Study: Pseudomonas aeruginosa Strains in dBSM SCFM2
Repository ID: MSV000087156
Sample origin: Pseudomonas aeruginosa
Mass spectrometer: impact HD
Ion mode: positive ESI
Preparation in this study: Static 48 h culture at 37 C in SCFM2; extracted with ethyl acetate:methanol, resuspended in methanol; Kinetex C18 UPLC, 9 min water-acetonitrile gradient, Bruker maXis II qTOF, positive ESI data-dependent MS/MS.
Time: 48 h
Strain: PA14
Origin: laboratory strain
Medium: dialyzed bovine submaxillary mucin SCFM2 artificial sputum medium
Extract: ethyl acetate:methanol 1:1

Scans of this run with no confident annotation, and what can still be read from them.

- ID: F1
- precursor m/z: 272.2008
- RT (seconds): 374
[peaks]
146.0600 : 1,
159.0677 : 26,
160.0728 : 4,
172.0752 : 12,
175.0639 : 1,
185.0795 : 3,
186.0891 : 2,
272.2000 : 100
Tentatively 2-Nonylquinolin-4(1h)-One, CCCCCCCCCc1cc(=O)c2ccccc2[nH]1 (C18H25NO, [M+H]+). Likely class: Quinolines and derivatives. Confidence 0.63.
Assigned peaks: m/z 159.0677 C10H9NO+•; m/z 172.0752 C11H10NO+; m/z 272.2000 precursor
Structure candidates for C18H25NO [M+H]+, most likely first: 2-Nonylquinolin-4(1h)-One, CCCCCCCCCc1cc(=O)c2ccccc2[nH]1: 0.63; 3-methyl-2-octyl-1H-quinolin-4-one, CCCCCCCCc1[nH]c2ccccc2c(=O)c1C: 0.04; not listed: 0.33

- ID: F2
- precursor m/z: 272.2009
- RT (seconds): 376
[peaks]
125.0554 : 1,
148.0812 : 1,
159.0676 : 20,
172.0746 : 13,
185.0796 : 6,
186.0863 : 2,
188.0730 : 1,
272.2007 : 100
Tentatively 2-Nonylquinolin-4(1h)-One, CCCCCCCCCc1cc(=O)c2ccccc2[nH]1 (C18H25NO, [M+H]+). Likely class: Quinolines and derivatives. Confidence 0.62.
Assigned peaks: m/z 159.0676 C10H9NO+•; m/z 172.0746 C11H10NO+; m/z 272.2007 precursor
Structure candidates for C18H25NO [M+H]+, most likely first: 2-Nonylquinolin-4(1h)-One, CCCCCCCCCc1cc(=O)c2ccccc2[nH]1: 0.62; 3-methyl-2-octyl-1H-quinolin-4-one, CCCCCCCCc1[nH]c2ccccc2c(=O)c1C: 0.04; not listed: 0.34

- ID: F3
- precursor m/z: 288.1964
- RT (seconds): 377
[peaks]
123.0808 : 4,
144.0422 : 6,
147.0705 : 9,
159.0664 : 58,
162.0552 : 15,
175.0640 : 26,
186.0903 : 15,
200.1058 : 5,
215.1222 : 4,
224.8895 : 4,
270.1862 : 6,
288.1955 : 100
Best ion formula, uncertain: C18H26NO2+. A better scan would help confirm this.

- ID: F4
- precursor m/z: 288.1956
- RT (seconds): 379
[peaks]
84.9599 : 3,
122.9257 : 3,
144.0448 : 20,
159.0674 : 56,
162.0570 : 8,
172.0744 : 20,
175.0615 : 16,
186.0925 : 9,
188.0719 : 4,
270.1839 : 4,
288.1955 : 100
The ion is C18H26NO2+. Likely class: Quinolines and derivatives. A better scan would help confirm this. Confidence 0.98.
Assigned peaks: m/z 144.0448 C9H6NO+; m/z 159.0674 C10H9NO+•; m/z 270.1839 C18H24NO+ (loss of H2O); m/z 288.1955 precursor

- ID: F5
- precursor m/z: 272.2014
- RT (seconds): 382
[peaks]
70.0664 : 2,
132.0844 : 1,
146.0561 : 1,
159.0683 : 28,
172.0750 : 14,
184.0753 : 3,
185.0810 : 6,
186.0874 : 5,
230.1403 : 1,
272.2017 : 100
Tentatively 2-Nonylquinolin-4(1h)-One, CCCCCCCCCc1cc(=O)c2ccccc2[nH]1 (C18H25NO, [M+H]+). Likely class: Quinolines and derivatives. Confidence 0.62.
Assigned peaks: m/z 159.0683 C10H9NO+•; m/z 172.0750 C11H10NO+; m/z 272.2017 precursor
Structure candidates for C18H25NO [M+H]+, most likely first: 2-Nonylquinolin-4(1h)-One, CCCCCCCCCc1cc(=O)c2ccccc2[nH]1: 0.62; 3-methyl-2-octyl-1H-quinolin-4-one, CCCCCCCCc1[nH]c2ccccc2c(=O)c1C: 0.04; not listed: 0.34

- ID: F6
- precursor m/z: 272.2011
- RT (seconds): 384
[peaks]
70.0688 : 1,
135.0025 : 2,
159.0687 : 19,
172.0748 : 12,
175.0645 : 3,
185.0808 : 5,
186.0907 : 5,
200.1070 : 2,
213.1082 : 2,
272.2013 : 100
The ion is C18H26NO+. A better scan would help confirm this.

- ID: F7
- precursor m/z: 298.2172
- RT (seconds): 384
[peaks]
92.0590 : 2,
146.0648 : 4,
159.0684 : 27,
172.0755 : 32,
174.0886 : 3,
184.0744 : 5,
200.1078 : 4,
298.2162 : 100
Tentatively CCCCCCCCC=CCc1cc(=O)c2ccccc2[nH]1 or a related isomer (C20H27NO, [M+H]+). Likely class: Quinolines and derivatives. Confidence 0.51.
Assigned peaks: m/z 159.0684 C10H9NO+•; m/z 172.0755 C11H10NO+; m/z 298.2162 precursor
Structure candidates for C20H27NO [M+H]+, most likely first: CCCCCCCCC=CCc1cc(=O)c2ccccc2[nH]1: 0.51; 2-[(E)-dec-1-enyl]-1-methylquinolin-4-one, CCCCCCCCC=Cc1cc(=O)c2ccccc2n1C: 0.06; 2-octyl-1-prop-1-enylquinolin-4-one, CC=Cn1c(CCCCCCCC)cc(=O)c2ccccc21: 0.04; not listed: 0.39

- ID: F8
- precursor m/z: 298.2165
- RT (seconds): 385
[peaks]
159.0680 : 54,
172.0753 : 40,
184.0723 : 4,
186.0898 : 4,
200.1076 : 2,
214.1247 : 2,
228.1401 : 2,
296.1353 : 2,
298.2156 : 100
Tentatively CCCCCCCCC=CCc1cc(=O)c2ccccc2[nH]1 or a related isomer (C20H27NO, [M+H]+). Likely class: Quinolines and derivatives. Confidence 0.51.
Assigned peaks: m/z 159.0680 C10H9NO+•; m/z 172.0753 C11H10NO+; m/z 298.2156 precursor
Structure candidates for C20H27NO [M+H]+, most likely first: CCCCCCCCC=CCc1cc(=O)c2ccccc2[nH]1: 0.51; 2-[(E)-dec-1-enyl]-1-methylquinolin-4-one, CCCCCCCCC=Cc1cc(=O)c2ccccc2n1C: 0.06; 2-octyl-1-prop-1-enylquinolin-4-one, CC=Cn1c(CCCCCCCC)cc(=O)c2ccccc21: 0.04; not listed: 0.39

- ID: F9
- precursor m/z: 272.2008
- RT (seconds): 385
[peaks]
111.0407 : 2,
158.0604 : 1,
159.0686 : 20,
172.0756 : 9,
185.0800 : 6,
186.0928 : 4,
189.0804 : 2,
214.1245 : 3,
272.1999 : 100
The ion is C18H26NO+. A better scan would help confirm this.

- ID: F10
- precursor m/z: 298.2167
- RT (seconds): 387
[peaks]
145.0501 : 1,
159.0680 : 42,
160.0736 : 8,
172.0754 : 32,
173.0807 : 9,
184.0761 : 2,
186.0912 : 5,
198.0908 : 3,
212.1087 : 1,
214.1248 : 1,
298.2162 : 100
Tentatively CCCCCCCCC=CCc1cc(=O)c2ccccc2[nH]1 or a related isomer (C20H27NO, [M+H]+). Likely class: Quinolines and derivatives. Confidence 0.53.
Assigned peaks: m/z 159.0680 C10H9NO+•; m/z 172.0754 C11H10NO+; m/z 184.0761 C12H10NO+; m/z 186.0912 C12H12NO+; m/z 198.0908 C13H12NO+; m/z 298.2162 precursor
Structure candidates for C20H27NO [M+H]+, most likely first: CCCCCCCCC=CCc1cc(=O)c2ccccc2[nH]1: 0.53; 2-[(E)-dec-1-enyl]-1-methylquinolin-4-one, CCCCCCCCC=Cc1cc(=O)c2ccccc2n1C: 0.06; 2-octyl-1-prop-1-enylquinolin-4-one, CC=Cn1c(CCCCCCCC)cc(=O)c2ccccc21: 0.04; not listed: 0.37

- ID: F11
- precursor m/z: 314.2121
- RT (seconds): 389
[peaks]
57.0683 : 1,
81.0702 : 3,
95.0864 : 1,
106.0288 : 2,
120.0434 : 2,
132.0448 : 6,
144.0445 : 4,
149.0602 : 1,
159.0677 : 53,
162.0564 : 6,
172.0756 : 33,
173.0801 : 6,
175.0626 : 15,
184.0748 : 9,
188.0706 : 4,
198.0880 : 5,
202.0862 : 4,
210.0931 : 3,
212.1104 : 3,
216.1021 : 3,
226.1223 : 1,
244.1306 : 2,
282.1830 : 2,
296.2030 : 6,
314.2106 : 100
Ion C20H28NO2+, likely [M+H]+ of C20H27NO2; structure open. Likely class: Quinolines and derivatives. Confidence 0.88.
Assigned peaks: m/z 81.0702 C6H9+; m/z 132.0448 C8H6NO+; m/z 144.0445 C9H6NO+; m/z 159.0677 C10H9NO+•; m/z 172.0756 C11H10NO+; m/z 175.0626 C10H9NO2+•; m/z 184.0748 C12H10NO+; m/z 188.0706 C11H10NO2+; m/z 202.0862 C12H12NO2+; m/z 216.1021 C13H14NO2+ (loss of C7H14); m/z 314.2106 precursor
Structure candidates for C20H27NO2 [M+H]+, most likely first: 2-((Z)-undec-4'-enyl)-4-hydroxyquinoline N-oxide, CCCCCCC=CCCCc1cc(O)c2ccccc2[n+]1[O-]: 0.30; not listed: 0.70

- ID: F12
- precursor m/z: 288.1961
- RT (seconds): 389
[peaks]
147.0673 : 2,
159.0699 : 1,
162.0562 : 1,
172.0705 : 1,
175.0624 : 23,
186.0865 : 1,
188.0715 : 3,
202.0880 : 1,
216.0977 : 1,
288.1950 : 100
The ion is C18H26NO2+. Likely class: Quinolines and derivatives. A better scan would help confirm this. Confidence 0.96.
Assigned peaks: m/z 175.0624 C10H9NO2+•; m/z 288.1950 precursor

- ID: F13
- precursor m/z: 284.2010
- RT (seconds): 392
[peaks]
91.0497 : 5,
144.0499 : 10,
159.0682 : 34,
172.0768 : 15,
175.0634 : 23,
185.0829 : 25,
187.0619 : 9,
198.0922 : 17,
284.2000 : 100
The ion is C19H26NO+. A better scan would help confirm this.

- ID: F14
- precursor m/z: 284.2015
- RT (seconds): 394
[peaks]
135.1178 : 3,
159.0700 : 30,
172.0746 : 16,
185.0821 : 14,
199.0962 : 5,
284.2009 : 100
The ion is C19H26NO+. A better scan would help confirm this.

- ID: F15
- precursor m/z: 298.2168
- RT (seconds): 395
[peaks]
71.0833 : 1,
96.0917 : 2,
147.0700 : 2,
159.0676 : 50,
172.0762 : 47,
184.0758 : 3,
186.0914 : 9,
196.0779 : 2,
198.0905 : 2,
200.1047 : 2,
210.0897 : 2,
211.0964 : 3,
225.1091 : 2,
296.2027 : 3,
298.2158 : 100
Tentatively CCCCCCCCC=CCc1cc(=O)c2ccccc2[nH]1 or a related isomer (C20H27NO, [M+H]+). Likely class: Quinolines and derivatives. Confidence 0.51.
Assigned peaks: m/z 159.0676 C10H9NO+•; m/z 172.0762 C11H10NO+; m/z 184.0758 C12H10NO+; m/z 186.0914 C12H12NO+; m/z 198.0905 C13H12NO+; m/z 298.2158 precursor
Structure candidates for C20H27NO [M+H]+, most likely first: CCCCCCCCC=CCc1cc(=O)c2ccccc2[nH]1: 0.51; 2-[(E)-dec-1-enyl]-1-methylquinolin-4-one, CCCCCCCCC=Cc1cc(=O)c2ccccc2n1C: 0.06; 2-octyl-1-prop-1-enylquinolin-4-one, CC=Cn1c(CCCCCCCC)cc(=O)c2ccccc21: 0.04; not listed: 0.39

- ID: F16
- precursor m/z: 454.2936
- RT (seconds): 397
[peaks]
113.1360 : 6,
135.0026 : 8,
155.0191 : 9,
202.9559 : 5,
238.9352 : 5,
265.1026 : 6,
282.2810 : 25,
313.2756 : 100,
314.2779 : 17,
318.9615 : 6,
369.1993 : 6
The ion is C21H45NO7P+. A better scan would help confirm this.

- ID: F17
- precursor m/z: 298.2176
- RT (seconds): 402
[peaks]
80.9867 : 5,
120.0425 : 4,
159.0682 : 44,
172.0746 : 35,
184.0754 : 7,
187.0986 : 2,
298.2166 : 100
Tentatively CCCCCCCCC=CCc1cc(=O)c2ccccc2[nH]1 or a related isomer (C20H27NO, [M+H]+). Likely class: Quinolines and derivatives. Confidence 0.50.
Assigned peaks: m/z 159.0682 C10H9NO+•; m/z 172.0746 C11H10NO+; m/z 184.0754 C12H10NO+; m/z 298.2166 precursor
Structure candidates for C20H27NO [M+H]+, most likely first: CCCCCCCCC=CCc1cc(=O)c2ccccc2[nH]1: 0.50; 2-[(E)-dec-1-enyl]-1-methylquinolin-4-one, CCCCCCCCC=Cc1cc(=O)c2ccccc2n1C: 0.06; 2-octyl-1-prop-1-enylquinolin-4-one, CC=Cn1c(CCCCCCCC)cc(=O)c2ccccc21: 0.04; not listed: 0.40

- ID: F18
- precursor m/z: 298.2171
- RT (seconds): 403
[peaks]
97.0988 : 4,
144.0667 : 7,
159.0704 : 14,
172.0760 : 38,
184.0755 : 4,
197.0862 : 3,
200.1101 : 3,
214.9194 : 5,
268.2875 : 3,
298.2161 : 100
Tentatively CCCCCCCCC=CCc1cc(=O)c2ccccc2[nH]1 or a related isomer (C20H27NO, [M+H]+). Likely class: Quinolines and derivatives. A better scan would help confirm this. Confidence 0.63.
Assigned peaks: m/z 172.0760 C11H10NO+; m/z 184.0755 C12H10NO+; m/z 298.2161 precursor
Structure candidates for C20H27NO [M+H]+, most likely first: CCCCCCCCC=CCc1cc(=O)c2ccccc2[nH]1: 0.47; 2-[(E)-dec-1-enyl]-1-methylquinolin-4-one, CCCCCCCCC=Cc1cc(=O)c2ccccc2n1C: 0.05; 2-octyl-1-prop-1-enylquinolin-4-one, CC=Cn1c(CCCCCCCC)cc(=O)c2ccccc21: 0.04; not listed: 0.44

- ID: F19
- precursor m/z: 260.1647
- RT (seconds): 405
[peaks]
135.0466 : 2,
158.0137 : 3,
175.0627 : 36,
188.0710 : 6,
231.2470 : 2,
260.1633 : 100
[M+H]+ of C16H21NO2, probably 2-heptyl-3-hydroxy-4(1H)-Quinolone, CCCCCCCc1nc2ccccc2c(O)c1O. Likely class: Quinolines and derivatives. Confidence 0.77.
Assigned peaks: m/z 175.0627 C10H9NO2+•; m/z 188.0710 C11H10NO2+ (*CCc1nc2ccccc2c(O)c1O); m/z 260.1633 precursor
Structure candidates for C16H21NO2 [M+H]+, most likely first: 2-heptyl-3-hydroxy-4(1H)-Quinolone, CCCCCCCc1nc2ccccc2c(O)c1O: 0.77; not listed: 0.23
